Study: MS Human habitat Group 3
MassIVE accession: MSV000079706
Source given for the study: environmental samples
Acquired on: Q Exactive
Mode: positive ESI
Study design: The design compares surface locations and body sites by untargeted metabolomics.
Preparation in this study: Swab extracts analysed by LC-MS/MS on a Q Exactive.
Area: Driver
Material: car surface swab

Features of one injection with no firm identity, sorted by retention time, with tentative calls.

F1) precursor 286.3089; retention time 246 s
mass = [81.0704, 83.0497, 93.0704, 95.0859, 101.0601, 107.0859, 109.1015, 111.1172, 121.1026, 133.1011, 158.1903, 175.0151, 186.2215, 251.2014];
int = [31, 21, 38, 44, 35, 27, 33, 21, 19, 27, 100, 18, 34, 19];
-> Low-mass fragments fit 158.1903 C10H24N+, 83.0497 C5H7O+, 81.0704 C6H9+. Candidate ion formulas, none certain: C18H40NO+, score 0.29. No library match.

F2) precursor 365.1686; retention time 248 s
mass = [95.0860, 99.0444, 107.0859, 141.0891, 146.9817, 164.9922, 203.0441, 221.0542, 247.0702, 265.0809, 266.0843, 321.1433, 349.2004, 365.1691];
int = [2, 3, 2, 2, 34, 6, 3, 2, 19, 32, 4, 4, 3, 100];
ann = ["C7H11+", "C5H7O2+", "C8H11+", "C6H14NaO2+", "C2H5NaO4P+", "C2H7NaO5P+", "C6H13NaO4P+", "C6H15NaO5P+", "C8H17NaO5P+", "C8H19NaO6P+", "", "C12H27NaO6P+ (loss of C2H4O)", "", "C14H31NaO7P+ (precursor)"]
-> [M+Na]+ of C14H31O7P, probably bis(2-butoxyethyl) 2-hydroxyethyl phosphate, CCCCOCCOP(=O)(OCCO)OCCOCCCC. Likely class: Organic phosphoric acids and derivatives.
Chance of each structure for C14H31O7P [M+Na]+: bis(2-butoxyethyl) 2-hydroxyethyl phosphate, CCCCOCCOP(=O)(OCCO)OCCOCCCC 71%; other 29%

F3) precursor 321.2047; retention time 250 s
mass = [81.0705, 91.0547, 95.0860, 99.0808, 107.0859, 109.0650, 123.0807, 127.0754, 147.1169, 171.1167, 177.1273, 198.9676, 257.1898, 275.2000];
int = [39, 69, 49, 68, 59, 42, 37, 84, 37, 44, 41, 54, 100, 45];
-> Neutral losses: CH2O2 to 275.2000, CH2O2 + H2O to 257.1898. Candidate ion formulas, none certain: C19H29O4+, score 0.66. The first would be C19H28O4 as [M+H]+. If C19H29O4+: main product ions: 275.2000 C18H27O2+, 257.1898 C18H25O+, 177.1273 C12H17O+, 171.1167 C13H15+, 147.1169 C11H15+, 127.0754 C7H11O2+, 123.0807 C8H11O+, 109.0650 C7H9O+, 107.0859 C8H11+, 99.0808 C6H11O+, 95.0860 C7H11+, 91.0547 C7H7+, 81.0705 C6H9+. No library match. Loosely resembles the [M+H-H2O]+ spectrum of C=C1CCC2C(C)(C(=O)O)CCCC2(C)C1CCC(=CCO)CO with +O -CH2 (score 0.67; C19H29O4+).

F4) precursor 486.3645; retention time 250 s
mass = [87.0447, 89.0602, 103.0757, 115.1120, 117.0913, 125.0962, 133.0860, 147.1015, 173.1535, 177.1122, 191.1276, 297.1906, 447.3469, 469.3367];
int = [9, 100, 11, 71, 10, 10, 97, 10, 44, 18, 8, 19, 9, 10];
ann = ["C4H7O2+", "C4H9O2+", "C5H11O2+", "C7H15O+", "C6H13O2+", "C8H13O+", "", "C7H15O3+", "C10H21O2+", "C8H17O4+", "C9H19O4+", "C13H29O7+", "", "C23H49O9+ (loss of NH3)"]
-> Ion C23H52NO9+, likely [M+NH4]+ of C23H48O9; structure open. Likely class: Organooxygen compounds.

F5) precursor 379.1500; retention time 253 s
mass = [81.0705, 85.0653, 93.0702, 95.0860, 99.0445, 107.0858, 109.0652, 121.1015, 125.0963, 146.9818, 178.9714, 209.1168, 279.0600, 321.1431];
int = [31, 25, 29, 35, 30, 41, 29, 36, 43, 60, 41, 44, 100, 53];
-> Low-mass fragments fit 125.0963 C8H13O+, 121.1015 C9H13+, 109.0652 C7H9O+, 107.0858 C8H11+, 99.0445 C5H7O2+, 95.0860 C7H11+, 93.0702 C7H9+, 85.0653 C5H9O+, 81.0705 C6H9+. No confident formula. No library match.

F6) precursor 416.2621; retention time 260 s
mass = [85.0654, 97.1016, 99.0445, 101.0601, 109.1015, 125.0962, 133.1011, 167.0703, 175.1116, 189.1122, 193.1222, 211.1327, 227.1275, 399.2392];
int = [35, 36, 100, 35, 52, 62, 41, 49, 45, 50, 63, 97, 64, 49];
ann = ["C5H9O+", "C7H13+", "C5H7O2+", "C5H9O2+", "C8H13+", "C8H13O+", "", "C9H11O3+", "C12H15O+", "C9H17O4+", "C12H17O2+", "C12H19O3+", "C12H19O4+", "C21H35O7+ (loss of NH3)"]
-> Best ion formula, uncertain: C21H38NO7+.

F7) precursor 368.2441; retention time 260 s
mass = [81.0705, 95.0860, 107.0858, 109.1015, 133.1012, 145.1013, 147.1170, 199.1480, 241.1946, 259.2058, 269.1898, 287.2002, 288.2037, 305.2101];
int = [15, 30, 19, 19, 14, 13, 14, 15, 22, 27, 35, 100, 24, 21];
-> Low-mass fragments fit 147.1170 C11H15+, 145.1013 C11H13+, 109.1015 C8H13+, 107.0858 C8H11+, 95.0860 C7H11+, 81.0705 C6H9+. Candidate ion formulas, none certain: C20H34NO5+, score 0.49. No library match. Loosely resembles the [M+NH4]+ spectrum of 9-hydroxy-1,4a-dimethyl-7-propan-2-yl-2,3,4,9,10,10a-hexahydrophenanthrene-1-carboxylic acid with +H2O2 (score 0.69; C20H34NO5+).

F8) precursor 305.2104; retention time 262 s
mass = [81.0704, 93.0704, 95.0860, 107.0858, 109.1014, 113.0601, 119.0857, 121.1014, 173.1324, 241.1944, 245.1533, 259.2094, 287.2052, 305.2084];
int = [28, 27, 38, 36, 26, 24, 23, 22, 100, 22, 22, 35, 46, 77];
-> Neutral losses: CH2O2 + H2O to 241.1944. Low-mass fragments fit 173.1324 C13H17+, 121.1014 C9H13+, 119.0857 C9H11+, 113.0601 C6H9O2+, 109.1014 C8H13+, 107.0858 C8H11+, 95.0860 C7H11+, 93.0704 C7H9+, 81.0704 C6H9+. No confident formula. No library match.

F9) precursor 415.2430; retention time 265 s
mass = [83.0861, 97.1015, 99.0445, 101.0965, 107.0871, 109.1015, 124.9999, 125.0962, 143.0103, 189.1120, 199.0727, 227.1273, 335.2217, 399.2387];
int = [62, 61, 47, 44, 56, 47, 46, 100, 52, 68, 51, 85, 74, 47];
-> Low-mass fragments fit 125.0962 C8H13O+, 109.1015 C8H13+, 101.0965 C6H13O+, 99.0445 C5H7O2+, 97.1015 C7H13+, 83.0861 C6H11+. No confident formula. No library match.

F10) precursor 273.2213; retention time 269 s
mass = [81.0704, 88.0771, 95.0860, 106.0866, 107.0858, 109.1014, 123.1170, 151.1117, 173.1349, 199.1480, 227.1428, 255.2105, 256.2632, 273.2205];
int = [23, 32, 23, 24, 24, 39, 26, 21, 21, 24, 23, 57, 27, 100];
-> Composition C19H29O+; not identified further.

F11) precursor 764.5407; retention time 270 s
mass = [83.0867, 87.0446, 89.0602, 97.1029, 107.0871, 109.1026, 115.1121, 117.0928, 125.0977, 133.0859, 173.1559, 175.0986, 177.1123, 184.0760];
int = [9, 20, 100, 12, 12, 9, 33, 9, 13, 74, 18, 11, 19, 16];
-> Low-mass fragments fit 115.1121 C7H15O+, 89.0602 C4H9O2+, 87.0446 C4H7O2+. Commonly read as 89.0602 (polyethylene glycol unit), though other structures fit. No confident formula. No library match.

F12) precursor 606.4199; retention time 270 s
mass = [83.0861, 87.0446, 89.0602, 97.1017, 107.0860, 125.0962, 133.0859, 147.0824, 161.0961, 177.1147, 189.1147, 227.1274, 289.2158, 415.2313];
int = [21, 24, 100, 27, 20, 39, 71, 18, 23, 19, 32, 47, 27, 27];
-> Low-mass fragments fit 125.0962 C8H13O+, 107.0860 C8H11+, 97.1017 C7H13+, 89.0602 C4H9O2+, 87.0446 C4H7O2+, 83.0861 C6H11+. Commonly read as 89.0602 (polyethylene glycol unit), though other structures fit. No confident formula. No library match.

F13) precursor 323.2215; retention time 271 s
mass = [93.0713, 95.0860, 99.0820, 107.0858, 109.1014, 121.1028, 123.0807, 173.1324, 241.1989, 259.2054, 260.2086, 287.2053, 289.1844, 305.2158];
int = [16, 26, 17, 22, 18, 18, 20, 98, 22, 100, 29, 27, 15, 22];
ann = ["", "C7H11+", "", "C8H11+", "C8H13+", "", "C8H11O+", "C13H17+", "", "C18H27O+ (loss of CH2O2 + H2O)", "", "", "", ""]
-> Ion C19H31O4+, likely [M+H]+ of C19H30O4; structure open.

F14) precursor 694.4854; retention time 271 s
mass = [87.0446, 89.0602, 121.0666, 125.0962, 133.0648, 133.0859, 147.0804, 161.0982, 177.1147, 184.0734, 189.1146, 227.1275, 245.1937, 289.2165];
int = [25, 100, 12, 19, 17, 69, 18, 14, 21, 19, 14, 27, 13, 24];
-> Low-mass fragments fit 125.0962 C8H13O+, 89.0602 C4H9O2+, 87.0446 C4H7O2+. Commonly read as 89.0602 (polyethylene glycol unit), though other structures fit. No confident formula. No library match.

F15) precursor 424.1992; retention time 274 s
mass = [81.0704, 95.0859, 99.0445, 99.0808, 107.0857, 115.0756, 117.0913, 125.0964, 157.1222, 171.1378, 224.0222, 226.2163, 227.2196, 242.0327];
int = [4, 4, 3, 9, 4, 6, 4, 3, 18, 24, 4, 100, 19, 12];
ann = ["C6H9+", "", "", "C6H11O+", "", "C6H11O2+", "", "", "C9H17O2+", "C10H19O2+", "", "C14H28NO+", "", "C6H12NO7S+"]
-> [M+H]+ of C18H33NO8S; a weak lead is 4-[2-(dodecanoylamino)ethoxy]-4-oxo-3-sulfobutanoic acid, CCCCCCCCCCCC(=O)NCCOC(=O)C(CC(=O)O)S(=O)(=O)O or something close to it.
Chance of each structure for C18H33NO8S [M+H]+: 4-[2-(dodecanoylamino)ethoxy]-4-oxo-3-sulfobutanoic acid, CCCCCCCCCCCC(=O)NCCOC(=O)C(CC(=O)O)S(=O)(=O)O 18%; 4-[2-(dodecanoylamino)ethoxy]-4-oxo-2-sulfobutanoic acid, CCCCCCCCCCCC(=O)NCCOC(=O)CC(C(=O)O)S(=O)(=O)O 10%; other 72%

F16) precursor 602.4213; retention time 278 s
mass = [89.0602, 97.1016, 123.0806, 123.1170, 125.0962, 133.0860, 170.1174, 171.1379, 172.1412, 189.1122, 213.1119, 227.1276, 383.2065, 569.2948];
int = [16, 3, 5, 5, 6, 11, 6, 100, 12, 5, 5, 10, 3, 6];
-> Low-mass fragments fit 125.0962 C8H13O+, 123.1170 C9H15+, 123.0806 C8H11O+, 89.0602 C4H9O2+. Commonly read as 89.0602 (polyethylene glycol unit), though other structures fit. No confident formula. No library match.

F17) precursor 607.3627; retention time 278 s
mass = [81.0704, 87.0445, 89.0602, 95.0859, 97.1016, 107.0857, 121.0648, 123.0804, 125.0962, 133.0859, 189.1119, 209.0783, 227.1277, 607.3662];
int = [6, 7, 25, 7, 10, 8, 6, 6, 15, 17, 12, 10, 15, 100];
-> Low-mass fragments fit 125.0962 C8H13O+, 123.0804 C8H11O+, 121.0648 C8H9O+, 107.0857 C8H11+, 97.1016 C7H13+, 95.0859 C7H11+, 89.0602 C4H9O2+, 87.0445 C4H7O2+, 81.0704 C6H9+. Commonly read as 89.0602 (polyethylene glycol unit), though other structures fit. No confident formula. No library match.

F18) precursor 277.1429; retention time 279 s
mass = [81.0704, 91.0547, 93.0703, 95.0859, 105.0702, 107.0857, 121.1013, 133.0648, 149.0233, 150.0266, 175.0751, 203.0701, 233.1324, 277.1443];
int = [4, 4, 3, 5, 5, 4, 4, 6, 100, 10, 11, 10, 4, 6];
ann = ["", "C7H7+", "", "C7H11+", "C8H9+", "", "C9H13+", "C9H9O+", "C8H5O3+", "", "C11H11O2+", "C12H11O3+ (loss of C4H10O)", "", "C16H21O4+ (precursor)"]
-> Best ion formula, uncertain: C16H21O4+. A better scan would help confirm this.

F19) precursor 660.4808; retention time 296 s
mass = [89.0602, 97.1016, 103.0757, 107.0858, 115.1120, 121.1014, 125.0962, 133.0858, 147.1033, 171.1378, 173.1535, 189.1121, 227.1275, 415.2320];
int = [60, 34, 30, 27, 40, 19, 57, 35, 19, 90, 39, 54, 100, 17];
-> Low-mass fragments fit 125.0962 C8H13O+, 121.1014 C9H13+, 115.1120 C7H15O+, 107.0858 C8H11+, 103.0757 C5H11O2+, 97.1016 C7H13+, 89.0602 C4H9O2+. Commonly read as 89.0602 (polyethylene glycol unit), though other structures fit. No confident formula. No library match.

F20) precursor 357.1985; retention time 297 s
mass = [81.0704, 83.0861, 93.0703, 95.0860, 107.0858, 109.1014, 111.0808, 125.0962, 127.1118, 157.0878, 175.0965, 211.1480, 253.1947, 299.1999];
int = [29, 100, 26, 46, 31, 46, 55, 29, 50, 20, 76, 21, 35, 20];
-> Low-mass fragments fit 127.1118 C8H15O+, 125.0962 C8H13O+, 111.0808 C7H11O+, 109.1014 C8H13+, 107.0858 C8H11+, 95.0860 C7H11+, 93.0703 C7H9+, 83.0861 C6H11+, 81.0704 C6H9+. No confident formula. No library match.

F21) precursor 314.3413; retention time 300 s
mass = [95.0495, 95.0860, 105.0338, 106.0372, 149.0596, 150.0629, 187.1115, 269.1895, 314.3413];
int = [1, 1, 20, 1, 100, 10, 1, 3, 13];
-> Best ion formula, uncertain: C20H44NO+. A better scan would help confirm this. Some main peaks are unassigned, so the spectrum may be mixed.

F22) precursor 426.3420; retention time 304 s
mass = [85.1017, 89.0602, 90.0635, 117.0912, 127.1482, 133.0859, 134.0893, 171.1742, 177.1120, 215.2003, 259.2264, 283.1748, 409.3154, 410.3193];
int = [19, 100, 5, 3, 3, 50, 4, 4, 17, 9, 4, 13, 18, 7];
ann = ["C6H13+", "C4H9O2+", "", "", "", "", "", "C11H23O+", "C8H17O4+", "C13H27O2+", "", "C12H27O7+", "C21H45O7+ (loss of NH3)", ""]
-> [M+NH4]+ of C21H44O7; best candidate, uncertain: CCCCCCCCCOCCOCCOCCOCCOCCOCCO. Likely class: Organooxygen compounds.
Chance of each structure for C21H44O7 [M+NH4]+: CCCCCCCCCOCCOCCOCCOCCOCCOCCO 65%; other 35%

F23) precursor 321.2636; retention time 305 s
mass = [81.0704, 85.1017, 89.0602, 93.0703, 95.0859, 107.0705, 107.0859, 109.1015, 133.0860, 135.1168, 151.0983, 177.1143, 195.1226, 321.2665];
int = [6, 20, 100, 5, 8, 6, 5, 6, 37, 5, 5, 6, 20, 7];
ann = ["C6H9+", "C6H13+", "", "C7H9+", "C7H11+", "C4H11O3+", "C8H11+", "C8H13+", "", "C10H15+", "", "", "C8H19O5+", "C17H37O5+ (precursor)"]
-> [M+H]+ of C17H36O5; a weak lead is 2-[2-[2-(2-nonoxyethoxy)ethoxy]ethoxy]ethanol, CCCCCCCCCOCCOCCOCCOCCO or something close to it.
Chance of each structure for C17H36O5 [M+H]+: 2-[2-[2-(2-nonoxyethoxy)ethoxy]ethoxy]ethanol, CCCCCCCCCOCCOCCOCCOCCO 20%; other 80%

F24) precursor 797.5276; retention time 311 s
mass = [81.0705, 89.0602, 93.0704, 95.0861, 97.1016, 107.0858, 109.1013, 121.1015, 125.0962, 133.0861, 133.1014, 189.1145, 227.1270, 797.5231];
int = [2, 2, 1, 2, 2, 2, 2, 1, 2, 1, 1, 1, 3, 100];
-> Low-mass fragments fit 125.0962 C8H13O+, 121.1015 C9H13+, 109.1013 C8H13+, 107.0858 C8H11+, 97.1016 C7H13+, 95.0861 C7H11+, 93.0704 C7H9+, 89.0602 C4H9O2+, 81.0705 C6H9+. Commonly read as 89.0602 (polyethylene glycol unit), though other structures fit. No confident formula. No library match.

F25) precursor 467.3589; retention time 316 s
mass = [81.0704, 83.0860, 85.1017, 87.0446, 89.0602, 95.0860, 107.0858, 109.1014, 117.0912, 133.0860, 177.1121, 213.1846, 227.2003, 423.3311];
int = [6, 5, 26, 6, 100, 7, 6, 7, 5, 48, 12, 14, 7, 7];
ann = ["C6H9+", "C6H11+", "C6H13+", "C4H7O2+", "C4H9O2+", "C7H11+", "C8H11+", "C8H13+", "C6H13O2+", "", "C8H17O4+", "C13H25O2+", "C14H27O2+", "C22H47O7+ (loss of C2H4O)"]
-> Best ion formula, uncertain: C24H51O8+. This spectrum alone may not be enough to confirm it.
Chance of each structure for C24H50O8 [M+H]+: CCCCCCCCCCOCCOCCOCCOCCOCCOCCOCCO 17%; other 83%

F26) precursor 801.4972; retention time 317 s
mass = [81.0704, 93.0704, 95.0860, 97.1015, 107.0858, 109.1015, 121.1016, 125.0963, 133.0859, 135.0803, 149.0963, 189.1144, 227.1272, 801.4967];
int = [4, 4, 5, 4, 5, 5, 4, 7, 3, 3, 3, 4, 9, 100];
ann = ["C6H9+", "C7H9+", "C7H11+", "C7H13+", "C8H11+", "C8H13+", "C9H13+", "C8H13O+", "", "C9H11O+", "C10H13O+", "", "C12H19O4+", "C40H74NaO14+ (precursor)"]
-> Ion C40H74NaO14+, likely [M+Na]+ of C40H74O14; structure open. This ion alone may not settle the call.

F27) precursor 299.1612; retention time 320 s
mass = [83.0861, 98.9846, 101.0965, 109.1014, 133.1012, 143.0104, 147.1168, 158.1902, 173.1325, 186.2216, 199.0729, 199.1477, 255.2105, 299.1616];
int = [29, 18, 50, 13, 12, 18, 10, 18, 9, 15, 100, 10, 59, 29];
ann = ["C6H11+", "H4O4P+", "C6H13O+", "C8H13+", "", "C2H8O5P+", "C11H15+", "", "", "", "C6H16O5P+", "", "", "C12H28O6P+ (precursor)"]
-> Likely Bis(2-butoxyethyl) hydrogen phosphate, CCCCOCCOP(=O)(O)OCCOCCCC or a close isomer (C12H27O6P, [M+H]+). Likely class: Organic phosphoric acids and derivatives.
Chance of each structure for C12H27O6P [M+H]+: Bis(2-butoxyethyl) hydrogen phosphate, CCCCOCCOP(=O)(O)OCCOCCCC 15%; other 85%

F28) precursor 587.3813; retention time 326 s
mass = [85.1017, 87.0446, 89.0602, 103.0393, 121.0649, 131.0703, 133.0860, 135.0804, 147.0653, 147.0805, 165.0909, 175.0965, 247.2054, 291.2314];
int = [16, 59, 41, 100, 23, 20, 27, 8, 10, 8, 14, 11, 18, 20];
ann = ["C6H13+", "C4H7O2+", "C4H9O2+", "C4H7O3+", "C8H9O+", "C6H11O3+", "", "C9H11O+", "C6H11O4+", "C10H11O+", "C10H13O2+", "C8H15O4+", "C17H27O+", "C19H31O2+"]
-> [M+H]+ of C31H54O10, probably CCCCCCCCCc1ccc(OCCOCCOCCOCCOCCOCCOCCOCC(=O)O)cc1.
Chance of each structure for C31H54O10 [M+H]+: CCCCCCCCCc1ccc(OCCOCCOCCOCCOCCOCCOCCOCC(=O)O)cc1 71%; other 29%

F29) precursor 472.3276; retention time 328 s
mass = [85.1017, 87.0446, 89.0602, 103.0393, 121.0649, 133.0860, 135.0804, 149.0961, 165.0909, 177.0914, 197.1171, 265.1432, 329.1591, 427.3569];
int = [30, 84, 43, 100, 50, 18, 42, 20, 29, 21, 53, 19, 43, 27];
ann = ["C6H13+", "C4H7O2+", "", "C4H7O3+", "C8H9O+", "", "C9H11O+", "C10H13O+", "C10H13O2+", "C11H13O2+", "C11H17O3+", "", "C16H25O7+", ""]
-> [M+NH4]+ of C25H42O7; a weak lead is CCCCCCCCCc1ccc(OCCOCCOCCOCCOCC(=O)O)cc1 or something close to it.
Chance of each structure for C25H42O7 [M+NH4]+: CCCCCCCCCc1ccc(OCCOCCOCCOCCOCC(=O)O)cc1 21%; CCC(C)CCC(CC)c1ccc(OCCOCCOCCOCCOCC(=O)O)cc1 9%; CCCCCCC(C)(C)c1ccc(OCCOCCOCCOCCOCC(=O)O)cc1 (in silico) 5%; other 65%
